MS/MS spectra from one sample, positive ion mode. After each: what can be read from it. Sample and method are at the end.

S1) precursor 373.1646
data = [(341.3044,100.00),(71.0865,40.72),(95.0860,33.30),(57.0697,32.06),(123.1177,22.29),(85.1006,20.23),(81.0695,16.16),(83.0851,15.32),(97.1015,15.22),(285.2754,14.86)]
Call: By mass alone: 97.1015 C7H13+, 95.0860 C7H11+, 85.1006 C6H13+, 83.0851 C6H11+, 81.0695 C6H9+, 57.0697 C4H9+. Formula: undetermined. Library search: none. Observed at 8.4 min.

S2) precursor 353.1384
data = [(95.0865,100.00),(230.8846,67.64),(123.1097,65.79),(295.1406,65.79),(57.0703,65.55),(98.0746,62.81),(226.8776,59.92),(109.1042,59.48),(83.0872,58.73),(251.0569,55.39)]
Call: Best ion formula, uncertain: C21H21O5+. This scan alone may not settle the call. Much of the strong signal is not assigned to this ion. Observed at 8.4 min.

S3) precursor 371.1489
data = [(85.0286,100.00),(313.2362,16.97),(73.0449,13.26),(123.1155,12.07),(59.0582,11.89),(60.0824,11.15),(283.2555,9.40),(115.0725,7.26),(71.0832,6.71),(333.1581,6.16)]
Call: Best ion formula, uncertain: C21H23O6+. Observed at 8.4 min.
Peak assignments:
  85.0286: C4H5O2+
  123.1155: C9H15+

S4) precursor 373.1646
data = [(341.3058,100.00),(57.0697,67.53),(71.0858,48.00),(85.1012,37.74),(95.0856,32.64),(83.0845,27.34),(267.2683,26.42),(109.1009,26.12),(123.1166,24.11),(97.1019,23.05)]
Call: By mass alone: 123.1166 C9H15+, 109.1009 C8H13+, 97.1019 C7H13+, 95.0856 C7H11+, 85.1012 C6H13+, 83.0845 C6H11+, 71.0858 C5H11+, 57.0697 C4H9+. Formula: undetermined. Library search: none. Observed at 8.5 min.

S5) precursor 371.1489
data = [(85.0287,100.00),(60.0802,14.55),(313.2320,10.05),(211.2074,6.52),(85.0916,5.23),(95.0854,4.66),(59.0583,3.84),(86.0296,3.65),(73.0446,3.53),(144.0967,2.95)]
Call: By mass alone: 85.0287 C4H5O2+, 60.0802 C3H10N+. Formula: undetermined. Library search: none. Observed at 8.5 min.

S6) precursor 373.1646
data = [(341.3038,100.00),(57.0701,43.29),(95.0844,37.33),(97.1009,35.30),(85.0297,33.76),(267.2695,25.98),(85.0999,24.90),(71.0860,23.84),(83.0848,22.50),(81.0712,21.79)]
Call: By mass alone: 97.1009 C7H13+, 95.0844 C7H11+, 83.0848 C6H11+, 71.0860 C5H11+, 57.0701 C4H9+. Formula: undetermined. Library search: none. Observed at 8.5 min.

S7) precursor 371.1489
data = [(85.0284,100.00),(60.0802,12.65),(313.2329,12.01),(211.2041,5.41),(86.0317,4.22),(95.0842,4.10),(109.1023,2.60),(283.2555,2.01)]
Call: By mass alone: 85.0284 C4H5O2+, 60.0802 C3H10N+. Formula: undetermined. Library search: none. Observed at 8.6 min.

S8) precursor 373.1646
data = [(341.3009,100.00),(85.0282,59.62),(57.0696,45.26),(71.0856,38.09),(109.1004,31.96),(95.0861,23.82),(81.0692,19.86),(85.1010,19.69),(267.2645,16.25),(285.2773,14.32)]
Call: By mass alone: 109.1004 C8H13+, 95.0861 C7H11+, 85.1010 C6H13+, 85.0282 C4H5O2+, 81.0692 C6H9+, 71.0856 C5H11+, 57.0696 C4H9+. Formula: undetermined. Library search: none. Observed at 8.6 min.

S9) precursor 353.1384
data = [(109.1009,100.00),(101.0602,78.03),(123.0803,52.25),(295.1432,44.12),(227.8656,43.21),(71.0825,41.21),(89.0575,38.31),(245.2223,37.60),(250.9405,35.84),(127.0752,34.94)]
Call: Best ion formula, uncertain: C21H21O5+. Much of the strong signal is not assigned to this ion. Observed at 8.6 min.

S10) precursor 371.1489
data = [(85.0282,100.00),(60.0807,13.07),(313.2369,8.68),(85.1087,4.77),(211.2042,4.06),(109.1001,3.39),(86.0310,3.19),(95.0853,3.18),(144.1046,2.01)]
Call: By mass alone: 85.0282 C4H5O2+, 60.0807 C3H10N+. Formula: undetermined. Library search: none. Observed at 8.6 min.

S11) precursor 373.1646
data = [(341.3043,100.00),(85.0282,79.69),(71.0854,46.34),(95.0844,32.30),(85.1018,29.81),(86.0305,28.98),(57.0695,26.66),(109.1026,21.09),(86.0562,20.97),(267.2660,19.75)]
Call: By mass alone: 85.1018 C6H13+, 85.0282 C4H5O2+, 71.0854 C5H11+, 57.0695 C4H9+. Formula: undetermined. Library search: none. Observed at 8.6 min.

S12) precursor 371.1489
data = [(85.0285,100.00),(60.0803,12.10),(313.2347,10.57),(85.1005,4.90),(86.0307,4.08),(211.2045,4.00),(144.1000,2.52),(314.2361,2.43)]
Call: By mass alone: 85.0285 C4H5O2+, 60.0803 C3H10N+. Formula: undetermined. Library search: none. Observed at 8.7 min.

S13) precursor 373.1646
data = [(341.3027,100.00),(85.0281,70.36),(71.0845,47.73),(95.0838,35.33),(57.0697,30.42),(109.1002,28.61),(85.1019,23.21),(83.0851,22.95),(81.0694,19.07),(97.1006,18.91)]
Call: By mass alone: 109.1002 C8H13+, 97.1006 C7H13+, 85.1019 C6H13+, 85.0281 C4H5O2+, 83.0851 C6H11+, 81.0694 C6H9+, 71.0845 C5H11+, 57.0697 C4H9+. Formula: undetermined. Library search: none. Observed at 8.7 min.

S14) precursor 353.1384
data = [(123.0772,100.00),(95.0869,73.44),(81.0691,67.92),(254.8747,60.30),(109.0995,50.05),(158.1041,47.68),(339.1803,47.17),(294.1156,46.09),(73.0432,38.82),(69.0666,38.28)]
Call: By mass alone: 81.0691 C6H9+. Formula: undetermined. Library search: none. Observed at 8.7 min.

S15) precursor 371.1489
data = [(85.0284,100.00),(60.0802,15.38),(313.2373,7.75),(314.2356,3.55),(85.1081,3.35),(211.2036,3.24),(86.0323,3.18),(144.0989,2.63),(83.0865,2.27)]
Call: By mass alone: 85.0284 C4H5O2+, 60.0802 C3H10N+. Formula: undetermined. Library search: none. Observed at 8.7 min.

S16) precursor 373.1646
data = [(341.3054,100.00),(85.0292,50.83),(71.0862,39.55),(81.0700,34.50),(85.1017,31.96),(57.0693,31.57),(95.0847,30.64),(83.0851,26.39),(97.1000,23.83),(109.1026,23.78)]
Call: By mass alone: 97.1000 C7H13+, 95.0847 C7H11+, 85.1017 C6H13+, 83.0851 C6H11+, 81.0700 C6H9+, 71.0862 C5H11+, 57.0693 C4H9+. Formula: undetermined. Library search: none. Observed at 8.8 min.

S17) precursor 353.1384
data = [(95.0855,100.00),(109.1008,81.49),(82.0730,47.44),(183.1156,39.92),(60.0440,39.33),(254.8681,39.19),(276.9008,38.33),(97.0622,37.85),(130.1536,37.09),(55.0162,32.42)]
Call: By mass alone: 109.1008 C8H13+, 95.0855 C7H11+, 60.0440 C2H6NO+. Formula: undetermined. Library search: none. Observed at 8.8 min.

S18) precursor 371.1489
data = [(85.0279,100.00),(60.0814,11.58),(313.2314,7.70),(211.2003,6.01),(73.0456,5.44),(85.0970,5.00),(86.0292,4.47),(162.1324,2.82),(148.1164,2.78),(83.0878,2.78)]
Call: By mass alone: 85.0279 C4H5O2+, 60.0814 C3H10N+. Formula: undetermined. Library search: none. Observed at 8.8 min.

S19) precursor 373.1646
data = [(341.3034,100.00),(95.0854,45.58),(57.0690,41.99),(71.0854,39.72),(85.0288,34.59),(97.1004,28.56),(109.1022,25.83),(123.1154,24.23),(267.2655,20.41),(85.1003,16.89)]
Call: By mass alone: 97.1004 C7H13+, 95.0854 C7H11+, 85.1003 C6H13+, 85.0288 C4H5O2+, 71.0854 C5H11+, 57.0690 C4H9+. Formula: undetermined. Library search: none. Observed at 8.8 min.

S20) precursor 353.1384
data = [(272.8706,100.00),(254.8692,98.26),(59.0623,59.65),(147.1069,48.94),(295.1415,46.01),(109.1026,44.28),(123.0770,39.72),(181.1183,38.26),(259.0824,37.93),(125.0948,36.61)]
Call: Formula: undetermined. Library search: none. Observed at 8.8 min.

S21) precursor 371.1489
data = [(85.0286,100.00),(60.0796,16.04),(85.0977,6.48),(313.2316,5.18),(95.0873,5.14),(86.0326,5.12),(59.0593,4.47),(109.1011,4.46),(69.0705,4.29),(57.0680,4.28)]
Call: By mass alone: 85.0286 C4H5O2+, 60.0796 C3H10N+. Formula: undetermined. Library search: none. Observed at 8.9 min.

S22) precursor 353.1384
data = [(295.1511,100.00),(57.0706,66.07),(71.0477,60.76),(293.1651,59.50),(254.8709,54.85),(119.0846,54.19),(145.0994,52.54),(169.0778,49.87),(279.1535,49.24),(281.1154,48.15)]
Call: Best ion formula, uncertain: C21H21O5+. Much of the strong signal is not assigned to this ion. Observed at 8.9 min.

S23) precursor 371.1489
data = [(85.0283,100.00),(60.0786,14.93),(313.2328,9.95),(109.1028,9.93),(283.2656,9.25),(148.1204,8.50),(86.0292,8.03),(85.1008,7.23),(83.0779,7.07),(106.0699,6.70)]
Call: Best ion formula, uncertain: C21H23O6+. Observed at 8.9 min.
Peak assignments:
  85.0283: C4H5O2+
  85.1008: C6H13+

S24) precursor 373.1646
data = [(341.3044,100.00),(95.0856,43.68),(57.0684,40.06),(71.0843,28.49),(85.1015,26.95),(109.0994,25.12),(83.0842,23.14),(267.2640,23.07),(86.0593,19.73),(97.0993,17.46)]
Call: By mass alone: 95.0856 C7H11+, 86.0593 C4H8NO+, 85.1015 C6H13+. Formula: undetermined. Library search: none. Observed at 8.9 min.

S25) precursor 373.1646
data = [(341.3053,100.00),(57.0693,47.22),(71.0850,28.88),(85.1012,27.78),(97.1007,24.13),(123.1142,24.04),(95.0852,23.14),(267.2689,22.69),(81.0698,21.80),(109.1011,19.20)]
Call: By mass alone: 109.1011 C8H13+, 97.1007 C7H13+, 95.0852 C7H11+, 85.1012 C6H13+, 81.0698 C6H9+, 71.0850 C5H11+, 57.0693 C4H9+. Formula: undetermined. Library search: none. Observed at 9.0 min.

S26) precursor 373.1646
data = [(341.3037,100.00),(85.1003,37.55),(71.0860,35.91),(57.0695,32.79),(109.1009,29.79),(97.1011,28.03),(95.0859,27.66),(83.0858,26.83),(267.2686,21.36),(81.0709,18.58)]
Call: By mass alone: 109.1009 C8H13+, 97.1011 C7H13+, 95.0859 C7H11+, 85.1003 C6H13+, 83.0858 C6H11+, 71.0860 C5H11+, 57.0695 C4H9+. Formula: undetermined. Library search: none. Observed at 9.0 min.

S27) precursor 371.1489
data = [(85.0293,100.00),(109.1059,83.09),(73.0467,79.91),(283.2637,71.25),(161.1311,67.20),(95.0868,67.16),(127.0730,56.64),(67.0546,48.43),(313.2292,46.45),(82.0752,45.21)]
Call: By mass alone: 67.0546 C5H7+. Formula: undetermined. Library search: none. Observed at 9.1 min.

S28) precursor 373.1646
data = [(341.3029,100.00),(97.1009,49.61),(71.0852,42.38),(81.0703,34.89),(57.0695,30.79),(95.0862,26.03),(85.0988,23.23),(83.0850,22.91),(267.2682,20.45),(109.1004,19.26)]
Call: By mass alone: 109.1004 C8H13+, 97.1009 C7H13+, 95.0862 C7H11+, 83.0850 C6H11+, 81.0703 C6H9+, 71.0852 C5H11+, 57.0695 C4H9+. Formula: undetermined. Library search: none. Observed at 9.1 min.

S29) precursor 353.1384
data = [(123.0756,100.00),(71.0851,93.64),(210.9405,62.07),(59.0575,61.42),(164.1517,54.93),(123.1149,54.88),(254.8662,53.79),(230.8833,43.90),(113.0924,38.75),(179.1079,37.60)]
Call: By mass alone: 71.0851 C5H11+. Formula: undetermined. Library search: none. Observed at 9.1 min.

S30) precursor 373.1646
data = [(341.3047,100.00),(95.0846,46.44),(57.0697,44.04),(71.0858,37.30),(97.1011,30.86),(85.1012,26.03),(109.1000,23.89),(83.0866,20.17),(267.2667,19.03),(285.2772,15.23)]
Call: By mass alone: 97.1011 C7H13+, 95.0846 C7H11+, 85.1012 C6H13+, 71.0858 C5H11+, 57.0697 C4H9+. Formula: undetermined. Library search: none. Observed at 9.2 min.

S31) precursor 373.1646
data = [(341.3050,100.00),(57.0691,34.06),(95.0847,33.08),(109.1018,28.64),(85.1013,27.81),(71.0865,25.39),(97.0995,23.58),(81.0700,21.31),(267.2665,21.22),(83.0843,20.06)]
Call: By mass alone: 109.1018 C8H13+, 95.0847 C7H11+, 85.1013 C6H13+, 83.0843 C6H11+, 81.0700 C6H9+, 57.0691 C4H9+. Formula: undetermined. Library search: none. Observed at 9.2 min.

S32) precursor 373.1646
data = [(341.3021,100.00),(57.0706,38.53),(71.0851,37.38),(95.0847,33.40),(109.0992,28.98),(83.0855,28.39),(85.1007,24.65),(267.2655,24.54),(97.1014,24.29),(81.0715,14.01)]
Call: By mass alone: 97.1014 C7H13+, 95.0847 C7H11+, 85.1007 C6H13+, 83.0855 C6H11+, 71.0851 C5H11+, 57.0706 C4H9+. Formula: undetermined. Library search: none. Observed at 9.3 min.

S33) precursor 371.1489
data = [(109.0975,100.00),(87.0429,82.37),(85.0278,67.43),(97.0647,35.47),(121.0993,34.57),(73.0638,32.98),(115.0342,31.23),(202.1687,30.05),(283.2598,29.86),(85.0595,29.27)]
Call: By mass alone: 87.0429 C4H7O2+, 85.0278 C4H5O2+. Formula: undetermined. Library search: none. Observed at 9.3 min.

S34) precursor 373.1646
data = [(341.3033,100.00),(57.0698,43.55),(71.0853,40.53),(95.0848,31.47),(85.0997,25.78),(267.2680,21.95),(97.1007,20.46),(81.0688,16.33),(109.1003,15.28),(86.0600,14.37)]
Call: By mass alone: 109.1003 C8H13+, 97.1007 C7H13+, 95.0848 C7H11+, 86.0600 C4H8NO+, 81.0688 C6H9+, 71.0853 C5H11+, 57.0698 C4H9+. Formula: undetermined. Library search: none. Observed at 9.3 min.

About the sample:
Sample origin: Homo sapiens
Instrument: 6520 Quadrupole Time-of-Flight LC/MS
Preparation in this study: Curcumin incubated with human liver microsomes in vitro; analysed by LC-QTOF MS on an Agilent 6520.
Study design: In vitro metabolism of curcumin by human liver microsomes, analysed by LC-MS to detect curcumin metabolites.
Material: human liver microsomes
Treatment: curcumin
Setting: in vitro incubation
Data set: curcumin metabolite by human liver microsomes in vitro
